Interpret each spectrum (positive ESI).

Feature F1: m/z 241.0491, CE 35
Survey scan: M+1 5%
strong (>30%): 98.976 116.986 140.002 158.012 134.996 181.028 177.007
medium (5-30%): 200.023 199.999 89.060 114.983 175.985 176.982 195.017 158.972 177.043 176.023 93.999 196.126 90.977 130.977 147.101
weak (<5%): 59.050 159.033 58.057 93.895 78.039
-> Reads as calcium adduct ion (CaC8H13N2O4+). This scan alone may not settle the call. tR 6.4 min.

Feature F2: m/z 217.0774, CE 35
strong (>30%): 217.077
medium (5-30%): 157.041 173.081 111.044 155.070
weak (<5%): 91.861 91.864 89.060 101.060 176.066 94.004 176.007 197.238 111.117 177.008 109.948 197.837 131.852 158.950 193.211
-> Tentative composition C13H14OP+. The call may need more than this one scan. The spectrum may be mixed. tR 6.1 min.

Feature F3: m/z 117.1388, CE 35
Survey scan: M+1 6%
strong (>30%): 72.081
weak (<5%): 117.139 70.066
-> Losses from the precursor: C2H7N to 72.081. Likely Tetramethylethylenediamine, CN(C)CCN(C)C (C6H16N2, [M+H]+). tR 6.4 min.
Structure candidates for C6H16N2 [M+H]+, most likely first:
  0.79 Tetramethylethylenediamine, CN(C)CCN(C)C
  0.04 N,N'-Diethylethylenediamine, CCNCCNCC
  0.17 not listed

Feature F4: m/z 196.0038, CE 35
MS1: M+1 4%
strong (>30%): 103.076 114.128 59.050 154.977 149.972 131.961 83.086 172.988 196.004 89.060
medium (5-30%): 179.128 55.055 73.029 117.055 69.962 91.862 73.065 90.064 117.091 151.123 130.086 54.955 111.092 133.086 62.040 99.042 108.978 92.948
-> No confident formula. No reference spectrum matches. tR 6.2 min.

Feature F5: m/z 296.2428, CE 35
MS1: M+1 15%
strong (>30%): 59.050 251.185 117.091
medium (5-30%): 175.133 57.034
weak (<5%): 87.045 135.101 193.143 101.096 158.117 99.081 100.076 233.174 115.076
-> Losses from the precursor: C2H7N to 251.185. Tentative composition C14H34NO5+. tR 6.5 min.
Structure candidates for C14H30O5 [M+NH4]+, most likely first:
  0.27 CCOCC(C)OCC(C)OCC(C)OCC(C)O
  0.08 2-[2-[2-(2-ethoxypropoxy)propoxy]propoxy]propan-1-ol, CCOC(C)COC(C)COC(C)COC(C)CO
  0.03 CCOCCCOCCCOCCCOCCCO (in silico)
  0.62 not listed

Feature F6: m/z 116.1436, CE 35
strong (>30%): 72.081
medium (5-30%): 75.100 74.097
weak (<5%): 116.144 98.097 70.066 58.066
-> Tentative composition C7H18N+. The call may need more than this one scan. The spectrum may be mixed. tR 6.4 min.

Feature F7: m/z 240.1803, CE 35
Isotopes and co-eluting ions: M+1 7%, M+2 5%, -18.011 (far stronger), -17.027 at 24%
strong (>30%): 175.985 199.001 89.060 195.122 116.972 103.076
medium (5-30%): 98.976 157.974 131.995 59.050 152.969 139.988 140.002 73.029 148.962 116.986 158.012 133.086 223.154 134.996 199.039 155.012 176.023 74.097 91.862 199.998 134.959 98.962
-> Losses from the precursor: NH3 to 223.154, C2H7N to 195.122. Ion C10H26NO5+, likely [M+NH4]+ of C10H22O5; structure open. Much of the strong signal is not assigned to this ion. tR 6.2 min.

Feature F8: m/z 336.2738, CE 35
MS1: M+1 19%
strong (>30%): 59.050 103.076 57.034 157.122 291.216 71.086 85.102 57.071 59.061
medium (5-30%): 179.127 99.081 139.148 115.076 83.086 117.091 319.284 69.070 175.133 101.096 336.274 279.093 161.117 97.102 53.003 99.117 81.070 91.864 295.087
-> Losses from the precursor: C2H7N to 291.216. Tentative composition C17H38NO5+. tR 6.4 min.

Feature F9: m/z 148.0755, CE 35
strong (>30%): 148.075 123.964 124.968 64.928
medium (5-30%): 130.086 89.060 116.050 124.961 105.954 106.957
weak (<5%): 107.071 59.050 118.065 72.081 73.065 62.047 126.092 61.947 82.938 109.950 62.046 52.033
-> Ion formula C9H10NO+; adduct and structure open. The spectrum may be mixed. tR 6.0 min.

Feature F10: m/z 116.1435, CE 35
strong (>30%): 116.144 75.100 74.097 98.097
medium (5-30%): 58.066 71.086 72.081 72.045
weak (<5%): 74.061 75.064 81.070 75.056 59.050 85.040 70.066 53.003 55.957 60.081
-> Losses from the precursor: C3H6 to 74.097. Tentative composition C7H18N+. The call may need more than this one scan. The spectrum may be mixed. tR 6.0 min.

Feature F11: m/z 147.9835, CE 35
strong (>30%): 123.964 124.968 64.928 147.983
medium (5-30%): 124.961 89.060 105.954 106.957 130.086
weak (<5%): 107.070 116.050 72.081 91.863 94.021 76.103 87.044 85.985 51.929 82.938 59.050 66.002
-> Reads as inorganic or metal-containing ion. The spectrum may be mixed. tR 6.0 min.

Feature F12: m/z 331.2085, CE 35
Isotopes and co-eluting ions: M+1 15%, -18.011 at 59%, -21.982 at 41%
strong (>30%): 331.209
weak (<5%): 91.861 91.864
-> Ion formula C15H32NaO6+; adduct and structure open. Another ion of the same compound would help confirm this. tR 6.1 min.

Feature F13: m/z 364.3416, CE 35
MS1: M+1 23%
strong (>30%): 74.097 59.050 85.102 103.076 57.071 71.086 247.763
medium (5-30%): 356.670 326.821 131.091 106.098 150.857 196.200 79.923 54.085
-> By mass alone: 106.098 C3H12N3O+, 103.076 C5H11O2+, 85.102 C6H13+, 71.086 C5H11+. No confident formula. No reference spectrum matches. tR 5.9 min.

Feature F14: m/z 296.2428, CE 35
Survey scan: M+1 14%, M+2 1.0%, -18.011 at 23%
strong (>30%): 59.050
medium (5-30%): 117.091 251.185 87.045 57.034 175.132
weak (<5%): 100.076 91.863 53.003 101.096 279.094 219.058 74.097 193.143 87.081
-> Losses from the precursor: C2H7N to 251.185. Ion C14H34NO5+, likely [M+NH4]+ of C14H30O5; structure open. tR 5.9 min.
Structure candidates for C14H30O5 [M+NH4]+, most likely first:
  0.27 CCOCC(C)OCC(C)OCC(C)OCC(C)O
  0.08 2-[2-[2-(2-ethoxypropoxy)propoxy]propoxy]propan-1-ol, CCOC(C)COC(C)COC(C)COC(C)CO
  0.03 CCOCCCOCCCOCCCOCCCO (in silico)
  0.62 not listed

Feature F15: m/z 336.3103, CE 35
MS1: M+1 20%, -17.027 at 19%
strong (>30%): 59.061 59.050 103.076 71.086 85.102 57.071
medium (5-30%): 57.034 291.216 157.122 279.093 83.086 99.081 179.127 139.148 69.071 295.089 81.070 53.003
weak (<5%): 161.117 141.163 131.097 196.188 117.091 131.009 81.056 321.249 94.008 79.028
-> By mass alone: 103.076 C5H11O2+, 99.081 C6H11O+, 85.102 C6H13+, 83.086 C6H11+, 81.070 C6H9+. No confident formula. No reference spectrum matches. tR 6.1 min.

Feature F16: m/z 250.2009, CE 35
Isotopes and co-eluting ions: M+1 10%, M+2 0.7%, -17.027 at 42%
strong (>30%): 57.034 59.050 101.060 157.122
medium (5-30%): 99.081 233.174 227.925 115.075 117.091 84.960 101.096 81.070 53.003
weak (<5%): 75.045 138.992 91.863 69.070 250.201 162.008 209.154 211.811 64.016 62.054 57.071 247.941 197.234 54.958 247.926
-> Losses from the precursor: NH3 to 233.174. Ion C12H28NO4+, likely [M+NH4]+ of C12H24O4; structure open. tR 6.0 min.

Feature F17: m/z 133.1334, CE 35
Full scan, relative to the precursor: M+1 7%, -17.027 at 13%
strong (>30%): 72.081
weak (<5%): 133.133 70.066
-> Ion C6H17N2O+, likely [M+H]+ of C6H16N2O; structure open. Class: Organonitrogen compounds. tR 6.1 min.
Structure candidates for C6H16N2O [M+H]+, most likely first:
  0.06 2-(dimethylamino)-N,N-dimethylethanamine oxide, CN(C)CC[N+](C)(C)[O-] (in silico)
  0.05 2-[2-(dimethylamino)ethoxy]ethanamine, CN(C)CCOCCN
  0.89 not listed

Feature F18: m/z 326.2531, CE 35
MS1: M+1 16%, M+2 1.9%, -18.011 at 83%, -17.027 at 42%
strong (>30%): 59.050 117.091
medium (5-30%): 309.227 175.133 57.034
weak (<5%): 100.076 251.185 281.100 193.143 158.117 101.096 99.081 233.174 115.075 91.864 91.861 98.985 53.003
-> Losses from the precursor: NH3 to 309.227. [M+NH4]+ of C15H32O6; probably PPG (5), CC(O)COC(C)COC(C)COC(C)COC(C)CO or a near isomer. tR 6.4 min.
Structure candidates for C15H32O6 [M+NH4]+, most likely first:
  0.35 PPG (5), CC(O)COC(C)COC(C)COC(C)COC(C)CO
  0.09 OCCCOCCCOCCCOCCCOCCCO
  0.03 CC(O)COCC(C)OC(C)COCC(C)OC(C)CO
  0.53 not listed

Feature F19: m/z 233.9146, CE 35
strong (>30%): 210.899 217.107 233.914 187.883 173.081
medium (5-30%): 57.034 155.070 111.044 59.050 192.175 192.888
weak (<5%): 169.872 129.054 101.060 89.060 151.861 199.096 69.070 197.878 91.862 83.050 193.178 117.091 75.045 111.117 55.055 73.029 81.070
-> No confident formula. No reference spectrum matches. The spectrum may be mixed. tR 5.9 min.

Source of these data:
Mass spectrometer: Thermo Q Exactive Orbitrap
Run type: blank
Title: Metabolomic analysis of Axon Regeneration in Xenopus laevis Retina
